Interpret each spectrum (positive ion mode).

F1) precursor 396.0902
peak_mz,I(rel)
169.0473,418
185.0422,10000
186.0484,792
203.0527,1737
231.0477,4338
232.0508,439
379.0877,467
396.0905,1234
Likely DIMBOA + O-Hex, COc1ccc2c(c1)OC(OC1OC(CO)C(O)C(O)C1O)C(=O)N2O or a close isomer (C15H19NO10, [M+Na]+). Estimated probability 0.86. Observed at 120 s.
Fragment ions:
169.0473: C6H10NaO4+
185.0422: C6H10NaO5+
203.0527: C6H12NaO6+
231.0477: C7H12NaO7+
396.0905: C15H19NNaO10+ (precursor)
Ranked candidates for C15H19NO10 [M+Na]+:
DIMBOA + O-Hex, COc1ccc2c(c1)OC(OC1OC(CO)C(O)C(O)C1O)C(=O)N2O 86%
none of these 14%

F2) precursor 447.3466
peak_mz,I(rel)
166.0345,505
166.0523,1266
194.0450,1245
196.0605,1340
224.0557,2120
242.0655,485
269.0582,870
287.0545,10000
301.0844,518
Ion formula probably C28H47O4+. A better scan would help confirm this. Much of the strong signal is not assigned to this ion. Observed at 119 s.

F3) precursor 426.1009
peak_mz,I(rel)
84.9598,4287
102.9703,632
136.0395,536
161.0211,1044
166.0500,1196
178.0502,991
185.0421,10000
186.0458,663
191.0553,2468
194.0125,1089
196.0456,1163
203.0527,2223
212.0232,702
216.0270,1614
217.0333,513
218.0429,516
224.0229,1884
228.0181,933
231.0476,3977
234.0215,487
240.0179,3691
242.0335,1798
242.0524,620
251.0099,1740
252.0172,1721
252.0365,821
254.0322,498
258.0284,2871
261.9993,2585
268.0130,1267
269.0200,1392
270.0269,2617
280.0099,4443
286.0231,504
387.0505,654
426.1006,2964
Tentatively COc1ccc2c(c1OC)OC(OC1OC(CO)C(O)C(O)C1O)C(=O)N2O or a related isomer (C16H21NO11, [M+Na]+). Class: Organooxygen compounds. Another ion of the same compound would help confirm this. Estimated probability 0.67. Observed at 127 s.
Fragment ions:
136.0395: C7H6NO2+
161.0211: C7H6NaO3+
166.0500: C8H8NO3+
178.0502: C9H8NO3+
185.0421: C6H10NaO5+
191.0553: C7H11O6+
196.0456: C5H10NO7+
203.0527: C6H12NaO6+
216.0270: C9H7NNaO4+
218.0429: C9H9NNaO4+
231.0476: C7H12NaO7+
234.0215: C5H9NNaO8+
252.0365: C7H10NO9+
426.1006: C16H21NNaO11+ (precursor)

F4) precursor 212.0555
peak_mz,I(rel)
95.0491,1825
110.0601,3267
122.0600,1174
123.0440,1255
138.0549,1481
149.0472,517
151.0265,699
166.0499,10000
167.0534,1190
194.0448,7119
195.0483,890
[M+H]+ of C9H9NO5, probably DIMBOA, COc1ccc2c(c1)OC(O)C(=O)N2O. Class: Benzoxazines. Estimated probability 0.80. Observed at 129 s.
Fragment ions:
95.0491: C6H7O+
110.0601: C6H8NO+
122.0600: C7H8NO+ loss of C2H2O4
123.0440: C7H7O2+ loss of C2H3NO3
138.0549: C7H8NO2+ loss of C2H2O3
166.0499: C8H8NO3+ loss of CH2O2
194.0448: C9H8NO4+ loss of H2O
Ranked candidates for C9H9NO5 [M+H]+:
DIMBOA, COc1ccc2c(c1)OC(O)C(=O)N2O 80%
none of these 20%

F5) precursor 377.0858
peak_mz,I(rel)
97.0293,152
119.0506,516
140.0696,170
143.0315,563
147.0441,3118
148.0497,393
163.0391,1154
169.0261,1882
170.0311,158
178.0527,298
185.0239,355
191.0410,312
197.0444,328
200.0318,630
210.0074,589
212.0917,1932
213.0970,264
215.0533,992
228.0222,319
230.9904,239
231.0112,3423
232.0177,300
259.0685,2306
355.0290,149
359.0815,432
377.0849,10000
Ion formula probably C16H18NaO9+. Estimated probability 0.80. Observed at 111 s.
Fragment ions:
97.0293: C5H5O2+
143.0315: C4H8NaO4+
147.0441: C9H7O2+
163.0391: C9H7O3+
169.0261: C9H6NaO2+
197.0444: C9H9O5+
200.0318: C8H8O6+•
215.0533: C7H12NaO6+
231.0112: C6H8NaO8+
377.0849: C16H18NaO9+ (precursor)

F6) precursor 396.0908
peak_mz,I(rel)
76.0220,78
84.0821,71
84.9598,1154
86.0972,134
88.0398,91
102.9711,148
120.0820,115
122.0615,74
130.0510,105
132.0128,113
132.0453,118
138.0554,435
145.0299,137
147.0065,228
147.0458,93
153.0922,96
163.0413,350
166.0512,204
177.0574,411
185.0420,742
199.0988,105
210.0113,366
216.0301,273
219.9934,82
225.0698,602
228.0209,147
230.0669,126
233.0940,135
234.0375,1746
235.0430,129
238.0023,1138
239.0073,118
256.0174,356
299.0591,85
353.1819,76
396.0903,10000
Tentatively DIMBOA + O-Hex, COc1ccc2c(c1)OC(OC1OC(CO)C(O)C(O)C1O)C(=O)N2O or a related isomer (C15H19NO10, [M+Na]+). Observed at 109 s.

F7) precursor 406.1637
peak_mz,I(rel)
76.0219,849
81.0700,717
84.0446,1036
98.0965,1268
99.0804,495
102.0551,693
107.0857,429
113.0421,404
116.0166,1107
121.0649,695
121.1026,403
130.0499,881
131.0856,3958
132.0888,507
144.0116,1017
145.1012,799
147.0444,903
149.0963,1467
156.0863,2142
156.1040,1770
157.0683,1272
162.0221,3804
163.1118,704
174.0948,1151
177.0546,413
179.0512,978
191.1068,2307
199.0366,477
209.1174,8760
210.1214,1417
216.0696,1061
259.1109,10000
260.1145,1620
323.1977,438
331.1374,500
C16H28N3O7S+; most likely C16H27N3O7S as [M+H]+. No structure assigned. Class: Carboxylic acids and derivatives. A better scan would help confirm this. Estimated probability 0.83. Observed at 114 s.
Fragment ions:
76.0219: C2H6NS+
81.0700: C6H9+
84.0446: C4H6NO+
98.0965: C6H12N+
99.0804: C6H11O+
102.0551: C4H8NO2+
107.0857: C8H11+
113.0421: C6H9S+
116.0166: C4H6NOS+
121.0649: C8H9O+
130.0499: C5H8NO3+
131.0856: C10H11+
144.0116: C5H6NO2S+
145.1012: C11H13+
147.0444: C9H7O2+
149.0963: C10H13O+
157.0683: C8H13OS+
162.0221: C5H8NO3S+
163.1118: C11H15O+
174.0948: C8H16NOS+
177.0546: C10H9O3+
191.1068: C12H15O2+
209.1174: C12H17O3+
216.0696: C9H14NO3S+
259.1109: C11H19N2O3S+
Ranked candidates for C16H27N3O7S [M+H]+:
CCCC(CC=O)SCC(NC(=O)CCC(N)C(=O)O)C(=O)NCC(=O)O 30%
none of these 70%

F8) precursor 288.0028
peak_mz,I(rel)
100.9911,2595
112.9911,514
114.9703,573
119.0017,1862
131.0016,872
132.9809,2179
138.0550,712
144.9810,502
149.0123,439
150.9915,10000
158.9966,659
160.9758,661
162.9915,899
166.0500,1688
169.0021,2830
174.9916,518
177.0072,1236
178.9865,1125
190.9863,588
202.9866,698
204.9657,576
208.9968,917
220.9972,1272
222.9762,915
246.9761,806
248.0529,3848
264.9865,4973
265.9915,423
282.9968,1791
Likely calcium adduct ion: CaC9H9N2O5Na+. Estimated probability 0.73. Observed at 114 s.

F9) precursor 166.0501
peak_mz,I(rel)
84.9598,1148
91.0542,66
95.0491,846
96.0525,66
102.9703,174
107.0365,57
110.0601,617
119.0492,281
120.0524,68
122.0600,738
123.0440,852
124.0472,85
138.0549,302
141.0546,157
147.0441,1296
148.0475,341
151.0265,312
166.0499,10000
Ion formula C8H8NO3+; adduct and structure open. Possibly formed in the source. Estimated probability 1.00. Observed at 113 s.
Fragment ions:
91.0542: C7H7+ loss of CHNO3
95.0491: C6H7O+ loss of C2HNO2
110.0601: C6H8NO+ loss of C2O2
122.0600: C7H8NO+ loss of CO2
123.0440: C7H7O2+ loss of HNCO
138.0549: C7H8NO2+ loss of CO
151.0265: C7H5NO3+•
166.0499: C8H8NO3+ (precursor)

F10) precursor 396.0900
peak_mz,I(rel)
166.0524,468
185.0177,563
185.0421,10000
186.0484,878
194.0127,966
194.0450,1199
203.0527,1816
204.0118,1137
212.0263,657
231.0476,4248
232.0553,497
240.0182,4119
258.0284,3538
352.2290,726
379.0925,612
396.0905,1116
Likely DIMBOA + O-Hex, COc1ccc2c(c1)OC(OC1OC(CO)C(O)C(O)C1O)C(=O)N2O or a close isomer (C15H19NO10, [M+Na]+). Class: Organooxygen compounds. Estimated probability 0.71. Observed at 131 s.
Fragment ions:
185.0421: C6H10NaO5+
194.0450: C9H8NO4+
203.0527: C6H12NaO6+
204.0118: C4H7NNaO7+
231.0476: C7H12NaO7+
396.0905: C15H19NNaO10+ (precursor)
Ranked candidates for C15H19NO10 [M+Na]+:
DIMBOA + O-Hex, COc1ccc2c(c1)OC(OC1OC(CO)C(O)C(O)C1O)C(=O)N2O 71%
none of these 29%

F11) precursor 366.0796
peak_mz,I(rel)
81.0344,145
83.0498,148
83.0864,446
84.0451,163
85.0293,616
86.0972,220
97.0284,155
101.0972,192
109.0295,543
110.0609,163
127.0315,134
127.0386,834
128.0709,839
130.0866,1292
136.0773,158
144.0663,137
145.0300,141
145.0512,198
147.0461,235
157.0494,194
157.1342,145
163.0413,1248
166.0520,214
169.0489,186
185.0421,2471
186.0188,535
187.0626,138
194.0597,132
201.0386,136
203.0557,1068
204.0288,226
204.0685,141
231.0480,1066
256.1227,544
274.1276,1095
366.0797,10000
C14H17NNaO9+; most likely C14H17NO9 as [M+Na]+. No structure assigned. A better scan would help confirm this. Estimated probability 0.81. Observed at 107 s.
Fragment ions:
81.0344: C5H5O+
83.0498: C5H7O+
83.0864: C6H11+
84.0451: C4H6NO+
85.0293: C4H5O2+
86.0972: C5H12N+
97.0284: C5H5O2+
101.0972: C6H13O+
110.0609: C6H8NO+
127.0386: C6H7O3+
128.0709: C6H10NO2+
130.0866: C6H12NO2+
144.0663: C6H10NO3+
157.0494: C7H9O4+
169.0489: C8H9O4+
185.0421: C6H10NaO5+
194.0597: C13H8NO+
201.0386: C8H9O6+
203.0557: C8H11O6+
204.0288: C10H6NO4+
231.0480: C7H12NaO7+
366.0797: C14H17NNaO9+ (precursor)

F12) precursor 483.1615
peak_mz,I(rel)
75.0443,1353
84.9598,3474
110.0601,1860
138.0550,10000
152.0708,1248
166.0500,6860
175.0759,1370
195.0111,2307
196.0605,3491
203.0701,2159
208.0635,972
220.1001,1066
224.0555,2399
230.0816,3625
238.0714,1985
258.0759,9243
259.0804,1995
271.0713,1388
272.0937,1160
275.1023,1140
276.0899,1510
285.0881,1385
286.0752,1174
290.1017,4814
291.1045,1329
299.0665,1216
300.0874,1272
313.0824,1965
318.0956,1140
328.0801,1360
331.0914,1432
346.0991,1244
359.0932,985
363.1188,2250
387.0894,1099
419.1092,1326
Ion formula probably C21H27N2O11+. Estimated probability 0.62. Observed at 110 s.
Fragment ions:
75.0443: C3H7O2+
110.0601: C6H8NO+
138.0550: C7H8NO2+
152.0708: C8H10NO2+
166.0500: C8H8NO3+
175.0759: C11H11O2+
196.0605: C9H10NO4+
203.0701: C12H11O3+
220.1001: C15H12N2+•
224.0555: C10H10NO5+
230.0816: C13H12NO3+
238.0714: C11H12NO5+
258.0759: C14H12NO4+
271.0713: C14H11N2O4+
272.0937: C18H12N2O+•
275.1023: C14H15N2O4+
285.0881: C15H13N2O4+
286.0752: C18H10N2O2+•
290.1017: C15H16NO5+
300.0874: C16H14NO5+
328.0801: C14H16O9+•
331.0914: C16H15N2O6+
346.0991: C13H18N2O9+•
363.1188: C17H19N2O7+
419.1092: C19H19N2O9+ loss of C2H8O2

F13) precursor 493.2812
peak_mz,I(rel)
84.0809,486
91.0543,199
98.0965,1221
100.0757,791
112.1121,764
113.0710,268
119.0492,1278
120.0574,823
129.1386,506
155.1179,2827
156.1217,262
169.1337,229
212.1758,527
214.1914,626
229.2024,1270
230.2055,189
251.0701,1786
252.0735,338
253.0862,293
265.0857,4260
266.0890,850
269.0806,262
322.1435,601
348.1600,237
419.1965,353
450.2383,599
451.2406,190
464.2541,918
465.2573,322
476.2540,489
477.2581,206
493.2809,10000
Tentatively O=C1C2c3cc(ccc3OC2c2ccc(O)cc2)C2CC(O)=NCCCN1CCCCNCCCN2 or a related isomer (C28H36N4O4, [M+H]+). Class: 2-arylbenzofuran flavonoids. Estimated probability 0.52. Observed at 128 s.
Fragment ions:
84.0809: C5H10N+
91.0543: C7H7+
98.0965: C6H12N+
100.0757: C5H10NO+
112.1121: C7H14N+
113.0710: C5H9N2O+
119.0492: C8H7O+
120.0574: C8H8O+•
129.1386: C7H17N2+
155.1179: C8H15N2O+
169.1337: C9H17N2O+
212.1758: C11H22N3O+
214.1914: C11H24N3O+
229.2024: C11H25N4O+
251.0701: C16H11O3+
253.0862: C16H13O3+
265.0857: C17H13O3+
269.0806: C16H13O4+
322.1435: C20H20NO3+
348.1600: C22H22NO3+
419.1965: C25H27N2O4+ loss of C3H10N2
450.2383: C26H32N3O4+ loss of C2H5N
464.2541: C27H34N3O4+ loss of CH3N
476.2540: C28H34N3O4+ loss of NH3
493.2809: C28H37N4O4+ (precursor)
Ranked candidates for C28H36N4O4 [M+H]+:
O=C1C2c3cc(ccc3OC2c2ccc(O)cc2)C2CC(O)=NCCCN1CCCCNCCCN2 35%
O=C1CC2NCCCNCCCCN(CCCN1)C(=O)C=Cc1ccc(O)c(c1)Oc1ccc2cc1 12%
O=C1CC2NCCCNCCCCN(CCCN1)C(=O)C1c3c(cccc32)OC1c1ccc(O)cc1 11%
O=C1CC2NCCCCNCCCN(CCCN1)C(=O)C1c3cc2ccc3OC1c1ccc(O)cc1 6%
none of these 36%

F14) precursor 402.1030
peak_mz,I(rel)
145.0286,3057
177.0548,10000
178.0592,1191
C16H20NO11+; most likely C16H16O11 as [M+NH4]+. No structure assigned. Estimated probability 0.84. Observed at 115 s.
Fragment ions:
145.0286: C9H5O2+
177.0548: C10H9O3+
Ranked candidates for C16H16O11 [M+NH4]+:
2-Feruloylhydroxycitric acid, COc1cc(C=CC(=O)OC(C(=O)O)C(O)(CC(=O)O)C(=O)O)ccc1O 30%
none of these 70%

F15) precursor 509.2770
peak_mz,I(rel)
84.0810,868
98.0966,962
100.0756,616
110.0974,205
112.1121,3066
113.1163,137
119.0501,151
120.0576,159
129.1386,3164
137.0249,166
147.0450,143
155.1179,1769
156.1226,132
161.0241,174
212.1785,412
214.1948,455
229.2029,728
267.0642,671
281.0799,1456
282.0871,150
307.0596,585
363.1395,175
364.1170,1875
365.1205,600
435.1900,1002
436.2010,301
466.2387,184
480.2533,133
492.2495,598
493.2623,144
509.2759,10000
C28H37N4O5+; most likely C28H36N4O5 as [M+H]+. No structure assigned. Estimated probability 0.81. Observed at 110 s.
Fragment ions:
84.0810: C5H10N+
98.0966: C6H12N+
100.0756: C5H10NO+
110.0974: C7H12N+
112.1121: C7H14N+
119.0501: C8H7O+
129.1386: C7H17N2+
147.0450: C9H7O2+
155.1179: C8H15N2O+
161.0241: C9H5O3+
229.2029: C11H25N4O+
282.0871: C15H12N3O3+
307.0596: C18H11O5+
435.1900: C25H27N2O5+ loss of C3H10N2
492.2495: C28H34N3O5+ loss of NH3
509.2759: C28H37N4O5+ (precursor)

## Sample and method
Organism: Zea mays
Acquired on: Q-Exactive
Preparation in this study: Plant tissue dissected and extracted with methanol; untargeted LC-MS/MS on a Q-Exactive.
Treatment: untreated control
Material: corn plant tissue
Extract: methanol
Data set: Corn-Bacillus Interaction V
Tags: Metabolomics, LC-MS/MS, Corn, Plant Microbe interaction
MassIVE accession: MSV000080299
